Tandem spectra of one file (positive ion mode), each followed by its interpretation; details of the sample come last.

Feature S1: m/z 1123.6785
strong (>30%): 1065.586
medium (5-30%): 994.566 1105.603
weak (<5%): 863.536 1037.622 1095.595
Best ion formula, uncertain: C60H92N8NaO11+. A better scan would help confirm this. Much of the strong signal is not assigned to this ion. Elutes at 33.8 min. CE 35.

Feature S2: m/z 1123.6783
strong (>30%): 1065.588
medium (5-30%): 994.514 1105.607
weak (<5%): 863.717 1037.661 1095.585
Best ion formula, uncertain: C60H92N8NaO11+. A better scan would help confirm this. Much of the strong signal is not assigned to this ion. Elutes at 33.8 min. CE 35.

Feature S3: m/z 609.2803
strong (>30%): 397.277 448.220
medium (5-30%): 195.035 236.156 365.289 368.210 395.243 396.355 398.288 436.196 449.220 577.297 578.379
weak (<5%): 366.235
[M+H]+ of C33H40N2O9; best candidate, uncertain: Reserpine, COC(=O)C1C2CC3c4[nH]c5cc(OC)ccc5c4CCN3CC2CC(OC(=O)c2cc(OC)c(OC)c(OC)c2)C1OC. A better scan would help confirm this. Elutes at 33.8 min. CE 35.
Annotated peaks: 395.243: C22H35O6+; 398.288: C29H36N+; 436.196: C22H30NO8+
Ranked candidates for C33H40N2O9 [M+H]+: 57% Reserpine, COC(=O)C1C2CC3c4[nH]c5cc(OC)ccc5c4CCN3CC2CC(OC(=O)c2cc(OC)c(OC)c(OC)c2)C1OC; 11% Methoserpidine, COC(=O)C1C2CC3c4[nH]c5ccc(OC)cc5c4CCN3CC2CC(OC(=O)c2cc(OC)c(OC)c(OC)c2)C1OC; 32% other

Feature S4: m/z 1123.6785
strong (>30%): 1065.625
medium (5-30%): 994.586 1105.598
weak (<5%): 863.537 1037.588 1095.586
[M+Na]+ of C60H92N8O11; a weak lead is Aureobasidin A, CCC(C)C1NC(=O)C2CCCN2C(=O)C(Cc2ccccc2)N(C)C(=O)C(Cc2ccccc2)NC(=O)C(C(C)C)N(C)C(=O)C(C(C)CC)OC(=O)C(C(C)(C)O)N(C)C(=O)C(CC(C)C)NC(=O)C(C(C)C)N(C)C1=O or something close to it. A better scan would help confirm this. Elutes at 33.9 min. CE 35.
Annotated peaks: 1037.588: C56H82N6NaO11+ (C4H10N2 lost); 1065.625: C58H86N6NaO11+ (C2H6N2 lost)
Ranked candidates for C60H92N8O11 [M+Na]+: 60% Aureobasidin A, CCC(C)C1NC(=O)C2CCCN2C(=O)C(Cc2ccccc2)N(C)C(=O)C(Cc2ccccc2)NC(=O)C(C(C)C)N(C)C(=O)C(C(C)CC)OC(=O)C(C(C)(C)O)N(C)C(=O)C(CC(C)C)NC(=O)C(C(C)C)N(C)C1=O; 40% other

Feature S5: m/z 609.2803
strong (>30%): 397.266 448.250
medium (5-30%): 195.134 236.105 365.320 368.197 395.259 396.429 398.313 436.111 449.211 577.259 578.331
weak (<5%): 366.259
[M+H]+ of C33H40N2O9; best candidate, uncertain: Reserpine, COC(=O)C1C2CC3c4[nH]c5cc(OC)ccc5c4CCN3CC2CC(OC(=O)c2cc(OC)c(OC)c(OC)c2)C1OC. A better scan would help confirm this. Elutes at 33.9 min. CE 35.
Annotated peaks: 195.134: C7H19N2O4+; 236.105: C16H14NO+; 395.259: C26H35O3+; 397.266: C28H33N2+; 577.259: C32H37N2O8+ (CH4O lost)
Ranked candidates for C33H40N2O9 [M+H]+: 51% Reserpine, COC(=O)C1C2CC3c4[nH]c5cc(OC)ccc5c4CCN3CC2CC(OC(=O)c2cc(OC)c(OC)c(OC)c2)C1OC; 13% Methoserpidine, COC(=O)C1C2CC3c4[nH]c5ccc(OC)cc5c4CCN3CC2CC(OC(=O)c2cc(OC)c(OC)c(OC)c2)C1OC; 36% other

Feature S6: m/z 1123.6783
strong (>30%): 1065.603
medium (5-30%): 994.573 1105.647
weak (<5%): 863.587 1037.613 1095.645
[M+Na]+ of C60H92N8O11; a weak lead is Aureobasidin A, CCC(C)C1NC(=O)C2CCCN2C(=O)C(Cc2ccccc2)N(C)C(=O)C(Cc2ccccc2)NC(=O)C(C(C)C)N(C)C(=O)C(C(C)CC)OC(=O)C(C(C)(C)O)N(C)C(=O)C(CC(C)C)NC(=O)C(C(C)C)N(C)C1=O or something close to it. A better scan would help confirm this. Elutes at 33.9 min. CE 35.
Annotated peaks: 1065.603: C56H82N8NaO11+ (C4H10 lost)
Ranked candidates for C60H92N8O11 [M+Na]+: 59% Aureobasidin A, CCC(C)C1NC(=O)C2CCCN2C(=O)C(Cc2ccccc2)N(C)C(=O)C(Cc2ccccc2)NC(=O)C(C(C)C)N(C)C(=O)C(C(C)CC)OC(=O)C(C(C)(C)O)N(C)C(=O)C(CC(C)C)NC(=O)C(C(C)C)N(C)C1=O; 41% other

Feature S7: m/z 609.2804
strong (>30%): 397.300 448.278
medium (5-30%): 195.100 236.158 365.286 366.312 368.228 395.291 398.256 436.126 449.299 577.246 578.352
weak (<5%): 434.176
Best ion formula, uncertain: C33H41N2O9+. A better scan would help confirm this. Elutes at 33.9 min. CE 35.

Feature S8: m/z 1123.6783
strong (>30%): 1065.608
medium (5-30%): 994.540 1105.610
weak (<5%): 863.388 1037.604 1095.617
[M+Na]+ of C60H92N8O11; a weak lead is Aureobasidin A, CCC(C)C1NC(=O)C2CCCN2C(=O)C(Cc2ccccc2)N(C)C(=O)C(Cc2ccccc2)NC(=O)C(C(C)C)N(C)C(=O)C(C(C)CC)OC(=O)C(C(C)(C)O)N(C)C(=O)C(CC(C)C)NC(=O)C(C(C)C)N(C)C1=O or something close to it. A better scan would help confirm this. Elutes at 33.9 min. CE 35.
Annotated peaks: 1065.608: C56H82N8NaO11+ (C4H10 lost)
Ranked candidates for C60H92N8O11 [M+Na]+: 60% Aureobasidin A, CCC(C)C1NC(=O)C2CCCN2C(=O)C(Cc2ccccc2)N(C)C(=O)C(Cc2ccccc2)NC(=O)C(C(C)C)N(C)C(=O)C(C(C)CC)OC(=O)C(C(C)(C)O)N(C)C(=O)C(CC(C)C)NC(=O)C(C(C)C)N(C)C1=O; 40% other

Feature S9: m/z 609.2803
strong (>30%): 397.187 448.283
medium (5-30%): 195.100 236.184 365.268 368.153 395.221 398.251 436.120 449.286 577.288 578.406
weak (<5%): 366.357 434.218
[M+H]+ of C33H40N2O9; best candidate, uncertain: Reserpine, COC(=O)C1C2CC3c4[nH]c5cc(OC)ccc5c4CCN3CC2CC(OC(=O)c2cc(OC)c(OC)c(OC)c2)C1OC. A better scan would help confirm this. Elutes at 33.9 min. CE 35.
Annotated peaks: 195.100: C11H15O3+; 236.184: C11H26NO4+; 448.283: C29H38NO3+
Ranked candidates for C33H40N2O9 [M+H]+: 51% Reserpine, COC(=O)C1C2CC3c4[nH]c5cc(OC)ccc5c4CCN3CC2CC(OC(=O)c2cc(OC)c(OC)c(OC)c2)C1OC; 18% Methoserpidine, COC(=O)C1C2CC3c4[nH]c5ccc(OC)cc5c4CCN3CC2CC(OC(=O)c2cc(OC)c(OC)c(OC)c2)C1OC; 3% COC(=O)C1=C(OC)C(OC(=O)c2cc(OC)c(OC)c(OC)c2)CC2CN3CCC4c5ccc(OC)cc5NC4C3CC12; 28% other

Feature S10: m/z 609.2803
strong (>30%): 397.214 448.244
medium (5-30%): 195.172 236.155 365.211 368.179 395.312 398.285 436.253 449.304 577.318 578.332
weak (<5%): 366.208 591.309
[M+H]+ of C33H40N2O9; best candidate, uncertain: Reserpine, COC(=O)C1C2CC3c4[nH]c5cc(OC)ccc5c4CCN3CC2CC(OC(=O)c2cc(OC)c(OC)c(OC)c2)C1OC. Elutes at 34.0 min. CE 35.
Annotated peaks: 365.211: C24H29O3+; 366.208: C23H28NO3+; 398.285: C29H36N+; 449.304: C30H41O3+
Ranked candidates for C33H40N2O9 [M+H]+: 56% Reserpine, COC(=O)C1C2CC3c4[nH]c5cc(OC)ccc5c4CCN3CC2CC(OC(=O)c2cc(OC)c(OC)c(OC)c2)C1OC; 44% other

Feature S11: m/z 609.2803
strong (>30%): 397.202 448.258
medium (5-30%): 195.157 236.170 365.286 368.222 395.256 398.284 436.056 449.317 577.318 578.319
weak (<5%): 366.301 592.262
[M+H]+ of C33H40N2O9; a weak lead is Reserpine, COC(=O)C1C2CC3c4[nH]c5cc(OC)ccc5c4CCN3CC2CC(OC(=O)c2cc(OC)c(OC)c(OC)c2)C1OC or something close to it. A better scan would help confirm this. Elutes at 34.0 min. CE 35.
Annotated peaks: 365.286: C26H37O+; 368.222: C23H30NO3+; 397.202: C24H29O5+; 398.284: C29H36N+
Ranked candidates for C33H40N2O9 [M+H]+: 40% Reserpine, COC(=O)C1C2CC3c4[nH]c5cc(OC)ccc5c4CCN3CC2CC(OC(=O)c2cc(OC)c(OC)c(OC)c2)C1OC; 11% Methoserpidine, COC(=O)C1C2CC3c4[nH]c5ccc(OC)cc5c4CCN3CC2CC(OC(=O)c2cc(OC)c(OC)c(OC)c2)C1OC; 49% other

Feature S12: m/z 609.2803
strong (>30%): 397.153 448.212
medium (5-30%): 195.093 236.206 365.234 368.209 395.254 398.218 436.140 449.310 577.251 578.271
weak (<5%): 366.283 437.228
[M+H]+ of C33H40N2O9; best candidate, uncertain: Reserpine, COC(=O)C1C2CC3c4[nH]c5cc(OC)ccc5c4CCN3CC2CC(OC(=O)c2cc(OC)c(OC)c(OC)c2)C1OC. A better scan would help confirm this. Elutes at 34.0 min. CE 35.
Annotated peaks: 195.093: C13H11N2+; 365.234: C21H33O5+; 368.209: C19H30NO6+; 398.218: C20H32NO7+; 436.140: C24H22NO7+; 448.212: C27H30NO5+; 577.251: C32H37N2O8+ (CH4O lost)
Ranked candidates for C33H40N2O9 [M+H]+: 51% Reserpine, COC(=O)C1C2CC3c4[nH]c5cc(OC)ccc5c4CCN3CC2CC(OC(=O)c2cc(OC)c(OC)c(OC)c2)C1OC; 15% Methoserpidine, COC(=O)C1C2CC3c4[nH]c5ccc(OC)cc5c4CCN3CC2CC(OC(=O)c2cc(OC)c(OC)c(OC)c2)C1OC; 4% COC(=O)C1=C(OC)C(OC(=O)c2cc(OC)c(OC)c(OC)c2)CC2CN3CCC4c5ccc(OC)cc5NC4C3CC12; 30% other

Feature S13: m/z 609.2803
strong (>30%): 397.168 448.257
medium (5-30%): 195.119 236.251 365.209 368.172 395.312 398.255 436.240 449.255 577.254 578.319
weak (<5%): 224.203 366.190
[M+H]+ of C33H40N2O9; probably Reserpine, COC(=O)C1C2CC3c4[nH]c5cc(OC)ccc5c4CCN3CC2CC(OC(=O)c2cc(OC)c(OC)c(OC)c2)C1OC or a near isomer. A better scan would help confirm this. Elutes at 34.1 min. CE 35.
Annotated peaks: 366.190: C19H28NO6+; 368.172: C18H26NO7+; 577.254: C32H37N2O8+ (CH4O lost)
Ranked candidates for C33H40N2O9 [M+H]+: 45% Reserpine, COC(=O)C1C2CC3c4[nH]c5cc(OC)ccc5c4CCN3CC2CC(OC(=O)c2cc(OC)c(OC)c(OC)c2)C1OC; 15% Methoserpidine, COC(=O)C1C2CC3c4[nH]c5ccc(OC)cc5c4CCN3CC2CC(OC(=O)c2cc(OC)c(OC)c(OC)c2)C1OC; 4% COC(=O)C1=C(OC)C(OC(=O)c2cc(OC)c(OC)c(OC)c2)CC2CN3CCC4c5ccc(OC)cc5NC4C3CC12; 36% other

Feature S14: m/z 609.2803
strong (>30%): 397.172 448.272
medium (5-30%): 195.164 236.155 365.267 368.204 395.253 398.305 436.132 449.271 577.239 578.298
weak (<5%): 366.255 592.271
[M+H]+ of C33H40N2O9; probably Reserpine, COC(=O)C1C2CC3c4[nH]c5cc(OC)ccc5c4CCN3CC2CC(OC(=O)c2cc(OC)c(OC)c(OC)c2)C1OC or a near isomer. A better scan would help confirm this. Elutes at 34.1 min. CE 35.
Annotated peaks: 395.253: C21H35N2O5+; 449.271: C29H37O4+
Ranked candidates for C33H40N2O9 [M+H]+: 40% Reserpine, COC(=O)C1C2CC3c4[nH]c5cc(OC)ccc5c4CCN3CC2CC(OC(=O)c2cc(OC)c(OC)c(OC)c2)C1OC; 16% Methoserpidine, COC(=O)C1C2CC3c4[nH]c5ccc(OC)cc5c4CCN3CC2CC(OC(=O)c2cc(OC)c(OC)c(OC)c2)C1OC; 44% other

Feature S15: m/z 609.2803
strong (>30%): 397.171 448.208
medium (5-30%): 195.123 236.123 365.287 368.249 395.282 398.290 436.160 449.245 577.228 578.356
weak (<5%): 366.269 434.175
[M+H]+ of C33H40N2O9; best candidate, uncertain: Reserpine, COC(=O)C1C2CC3c4[nH]c5cc(OC)ccc5c4CCN3CC2CC(OC(=O)c2cc(OC)c(OC)c(OC)c2)C1OC. A better scan would help confirm this. Elutes at 34.1 min. CE 35.
Annotated peaks: 195.123: C8H19O5+; 365.287: C26H37O+; 436.160: C21H26NO9+
Ranked candidates for C33H40N2O9 [M+H]+: 51% Reserpine, COC(=O)C1C2CC3c4[nH]c5cc(OC)ccc5c4CCN3CC2CC(OC(=O)c2cc(OC)c(OC)c(OC)c2)C1OC; 15% Methoserpidine, COC(=O)C1C2CC3c4[nH]c5ccc(OC)cc5c4CCN3CC2CC(OC(=O)c2cc(OC)c(OC)c(OC)c2)C1OC; 4% COC(=O)C1=C(OC)C(OC(=O)c2cc(OC)c(OC)c(OC)c2)CC2CN3CCC4c5ccc(OC)cc5NC4C3CC12; 30% other

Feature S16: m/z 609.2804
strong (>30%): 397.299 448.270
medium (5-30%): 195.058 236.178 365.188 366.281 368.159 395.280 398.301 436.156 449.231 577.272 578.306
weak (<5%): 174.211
Best ion formula, uncertain: C33H41N2O9+. A better scan would help confirm this. Elutes at 34.2 min. CE 35.

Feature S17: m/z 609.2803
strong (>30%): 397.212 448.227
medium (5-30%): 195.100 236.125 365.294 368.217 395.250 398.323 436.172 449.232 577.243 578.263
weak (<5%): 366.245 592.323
[M+H]+ of C33H40N2O9; best candidate, uncertain: Reserpine, COC(=O)C1C2CC3c4[nH]c5cc(OC)ccc5c4CCN3CC2CC(OC(=O)c2cc(OC)c(OC)c(OC)c2)C1OC. Class: Corynanthean-type alkaloids. Elutes at 34.2 min. CE 35.
Annotated peaks: 195.100: C11H15O3+; 365.294: C25H37N2+; 395.250: C28H31N2+; 397.212: C23H29N2O4+; 448.227: C31H30NO2+
Ranked candidates for C33H40N2O9 [M+H]+: 56% Reserpine, COC(=O)C1C2CC3c4[nH]c5cc(OC)ccc5c4CCN3CC2CC(OC(=O)c2cc(OC)c(OC)c(OC)c2)C1OC; 24% Methoserpidine, COC(=O)C1C2CC3c4[nH]c5ccc(OC)cc5c4CCN3CC2CC(OC(=O)c2cc(OC)c(OC)c(OC)c2)C1OC; 20% other

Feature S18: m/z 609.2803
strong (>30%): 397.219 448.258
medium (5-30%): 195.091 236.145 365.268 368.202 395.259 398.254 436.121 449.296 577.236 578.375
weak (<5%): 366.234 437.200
[M+H]+ of C33H40N2O9; best candidate, uncertain: Reserpine, COC(=O)C1C2CC3c4[nH]c5cc(OC)ccc5c4CCN3CC2CC(OC(=O)c2cc(OC)c(OC)c(OC)c2)C1OC. Class: Corynanthean-type alkaloids. Elutes at 34.2 min. CE 35.
Annotated peaks: 195.091: C13H11N2+; 236.145: C17H18N+; 368.202: C26H26NO+; 395.259: C26H35O3+
Ranked candidates for C33H40N2O9 [M+H]+: 56% Reserpine, COC(=O)C1C2CC3c4[nH]c5cc(OC)ccc5c4CCN3CC2CC(OC(=O)c2cc(OC)c(OC)c(OC)c2)C1OC; 6% Methoserpidine, COC(=O)C1C2CC3c4[nH]c5ccc(OC)cc5c4CCN3CC2CC(OC(=O)c2cc(OC)c(OC)c(OC)c2)C1OC; 38% other

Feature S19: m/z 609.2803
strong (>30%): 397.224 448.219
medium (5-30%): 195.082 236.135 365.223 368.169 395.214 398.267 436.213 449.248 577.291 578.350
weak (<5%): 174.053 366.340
[M+H]+ of C33H40N2O9; best candidate, uncertain: Reserpine, COC(=O)C1C2CC3c4[nH]c5cc(OC)ccc5c4CCN3CC2CC(OC(=O)c2cc(OC)c(OC)c(OC)c2)C1OC. A better scan would help confirm this. Elutes at 34.2 min. CE 35.
Annotated peaks: 195.082: C14H11O+; 368.169: C18H26NO7+; 398.267: C25H36NO3+; 436.213: C26H30NO5+
Ranked candidates for C33H40N2O9 [M+H]+: 64% Reserpine, COC(=O)C1C2CC3c4[nH]c5cc(OC)ccc5c4CCN3CC2CC(OC(=O)c2cc(OC)c(OC)c(OC)c2)C1OC; 15% Methoserpidine, COC(=O)C1C2CC3c4[nH]c5ccc(OC)cc5c4CCN3CC2CC(OC(=O)c2cc(OC)c(OC)c(OC)c2)C1OC; 4% COC(=O)C1C(OC)C(OC(=O)c2cc(OC)c(OC)c(OC)c2)CC2CCN3CCc4c([nH]c5cc(OC)ccc45)C3C21; 3% COc1ccc2[nH]c3c(c2c1)CCN1CC2CC(OC(=O)c4cc(OC)c(OC)c(OC)c4)C(OC)C(OC(C)=O)C2CC31; 14% other

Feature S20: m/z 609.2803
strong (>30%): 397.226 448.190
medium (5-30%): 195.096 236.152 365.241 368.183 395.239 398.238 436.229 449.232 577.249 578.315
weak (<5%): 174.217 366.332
[M+H]+ of C33H40N2O9; best candidate, uncertain: Reserpine, COC(=O)C1C2CC3c4[nH]c5cc(OC)ccc5c4CCN3CC2CC(OC(=O)c2cc(OC)c(OC)c(OC)c2)C1OC. Elutes at 34.3 min. CE 35.
Annotated peaks: 195.096: C6H15N2O5+; 436.229: C30H30NO2+; 448.190: C30H26NO3+; 577.249: C32H37N2O8+ (CH4O lost)
Ranked candidates for C33H40N2O9 [M+H]+: 62% Reserpine, COC(=O)C1C2CC3c4[nH]c5cc(OC)ccc5c4CCN3CC2CC(OC(=O)c2cc(OC)c(OC)c(OC)c2)C1OC; 5% Methoserpidine, COC(=O)C1C2CC3c4[nH]c5ccc(OC)cc5c4CCN3CC2CC(OC(=O)c2cc(OC)c(OC)c(OC)c2)C1OC; 33% other

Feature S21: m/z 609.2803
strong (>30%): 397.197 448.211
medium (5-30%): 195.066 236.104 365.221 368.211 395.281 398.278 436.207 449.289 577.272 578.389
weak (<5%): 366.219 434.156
[M+H]+ of C33H40N2O9; best candidate, uncertain: Reserpine, COC(=O)C1C2CC3c4[nH]c5cc(OC)ccc5c4CCN3CC2CC(OC(=O)c2cc(OC)c(OC)c(OC)c2)C1OC. A better scan would help confirm this. Elutes at 34.3 min. CE 35.
Annotated peaks: 195.066: C10H11O4+; 365.221: C23H29N2O2+; 448.211: C27H30NO5+
Ranked candidates for C33H40N2O9 [M+H]+: 52% Reserpine, COC(=O)C1C2CC3c4[nH]c5cc(OC)ccc5c4CCN3CC2CC(OC(=O)c2cc(OC)c(OC)c(OC)c2)C1OC; 20% Methoserpidine, COC(=O)C1C2CC3c4[nH]c5ccc(OC)cc5c4CCN3CC2CC(OC(=O)c2cc(OC)c(OC)c(OC)c2)C1OC; 28% other

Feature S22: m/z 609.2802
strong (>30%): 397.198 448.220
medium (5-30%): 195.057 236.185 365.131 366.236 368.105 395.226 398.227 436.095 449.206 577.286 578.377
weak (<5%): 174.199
[M+H]+ of C33H40N2O9; best candidate, uncertain: Reserpine, COC(=O)C1C2CC3c4[nH]c5cc(OC)ccc5c4CCN3CC2CC(OC(=O)c2cc(OC)c(OC)c(OC)c2)C1OC. A better scan would help confirm this. Elutes at 34.3 min. CE 35.
Annotated peaks: 195.057: C12H7N2O+; 236.185: C11H26NO4+; 365.131: C17H21N2O7+; 449.206: C26H29N2O5+
Ranked candidates for C33H40N2O9 [M+H]+: 52% Reserpine, COC(=O)C1C2CC3c4[nH]c5cc(OC)ccc5c4CCN3CC2CC(OC(=O)c2cc(OC)c(OC)c(OC)c2)C1OC; 20% Methoserpidine, COC(=O)C1C2CC3c4[nH]c5ccc(OC)cc5c4CCN3CC2CC(OC(=O)c2cc(OC)c(OC)c(OC)c2)C1OC; 28% other

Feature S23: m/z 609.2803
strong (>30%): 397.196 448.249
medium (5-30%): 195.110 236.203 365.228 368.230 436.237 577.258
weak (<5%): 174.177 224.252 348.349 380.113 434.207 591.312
[M+H]+ of C33H40N2O9; probably Reserpine, COC(=O)C1C2CC3c4[nH]c5cc(OC)ccc5c4CCN3CC2CC(OC(=O)c2cc(OC)c(OC)c(OC)c2)C1OC or a near isomer. A better scan would help confirm this. Elutes at 34.4 min. CE 35.
Annotated peaks: 448.249: C28H34NO4+; 577.258: C32H37N2O8+ (CH4O lost)
Ranked candidates for C33H40N2O9 [M+H]+: 40% Reserpine, COC(=O)C1C2CC3c4[nH]c5cc(OC)ccc5c4CCN3CC2CC(OC(=O)c2cc(OC)c(OC)c(OC)c2)C1OC; 12% Methoserpidine, COC(=O)C1C2CC3c4[nH]c5ccc(OC)cc5c4CCN3CC2CC(OC(=O)c2cc(OC)c(OC)c(OC)c2)C1OC; 48% other

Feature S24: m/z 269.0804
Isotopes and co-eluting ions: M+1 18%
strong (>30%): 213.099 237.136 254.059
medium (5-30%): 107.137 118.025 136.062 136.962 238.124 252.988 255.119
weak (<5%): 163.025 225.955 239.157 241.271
Best ion formula, uncertain: C16H13O4+. A better scan would help confirm this. Much of the strong signal is not assigned to this ion. Elutes at 34.4 min. CE 35.

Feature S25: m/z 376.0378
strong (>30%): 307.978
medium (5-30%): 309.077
Best ion formula, uncertain: C15H17Cl3N3O2+. A better scan would help confirm this. Elutes at 34.4 min. CE 35.

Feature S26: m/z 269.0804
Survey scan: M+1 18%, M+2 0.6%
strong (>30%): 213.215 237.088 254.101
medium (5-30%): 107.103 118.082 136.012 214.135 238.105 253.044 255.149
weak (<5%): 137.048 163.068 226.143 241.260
Best ion formula, uncertain: C16H13O4+. A better scan would help confirm this. Much of the strong signal is not assigned to this ion. Elutes at 34.4 min. CE 35.

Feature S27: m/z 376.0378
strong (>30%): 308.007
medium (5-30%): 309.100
Best ion formula, uncertain: C15H17Cl3N3O2+. A better scan would help confirm this. Much of the strong signal is not assigned to this ion. Elutes at 34.4 min. CE 35.

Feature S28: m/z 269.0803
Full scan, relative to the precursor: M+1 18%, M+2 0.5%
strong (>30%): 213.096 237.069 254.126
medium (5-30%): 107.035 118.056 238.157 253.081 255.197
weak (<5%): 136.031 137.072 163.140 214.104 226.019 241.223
Best ion formula, uncertain: C16H13O4+. A better scan would help confirm this. Much of the strong signal is not assigned to this ion. Elutes at 34.4 min. CE 35.

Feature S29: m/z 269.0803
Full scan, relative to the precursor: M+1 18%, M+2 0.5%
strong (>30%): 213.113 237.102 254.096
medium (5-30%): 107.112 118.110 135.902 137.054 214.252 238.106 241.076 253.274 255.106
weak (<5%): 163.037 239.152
Best ion formula, uncertain: C16H13O4+. A better scan would help confirm this. Much of the strong signal is not assigned to this ion. Elutes at 34.4 min. CE 35.

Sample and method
Species named by the depositors: Cucurbita maxima
MS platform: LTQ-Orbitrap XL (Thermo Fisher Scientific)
This injection: tissue: fruit; treatment: boiled; organism: Cucurbita maxima; isolate: KDRI2022_SE67_CM0001
Study: LC-MS analysis of boiled squash
Repository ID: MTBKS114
